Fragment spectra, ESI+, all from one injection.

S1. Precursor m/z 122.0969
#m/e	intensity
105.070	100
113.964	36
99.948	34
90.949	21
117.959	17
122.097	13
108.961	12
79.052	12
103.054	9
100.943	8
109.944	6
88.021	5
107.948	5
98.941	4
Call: Composition C8H12N+; not identified further. RT = 10.3 min

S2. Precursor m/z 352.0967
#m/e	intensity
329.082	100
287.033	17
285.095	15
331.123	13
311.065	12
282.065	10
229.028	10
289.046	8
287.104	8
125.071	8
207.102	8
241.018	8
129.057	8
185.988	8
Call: No confident formula. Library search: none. RT = 10.3 min

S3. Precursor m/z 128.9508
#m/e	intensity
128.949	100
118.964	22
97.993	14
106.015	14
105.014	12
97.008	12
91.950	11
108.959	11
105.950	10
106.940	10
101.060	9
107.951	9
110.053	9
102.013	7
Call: Best ion formula, uncertain: C2H3Cl2O2+. This scan alone may not settle the call. RT = 10.4 min

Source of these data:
Instrument: maXis 4G
Run details: run type: blank
Study: AMG Bloom Attack
MassIVE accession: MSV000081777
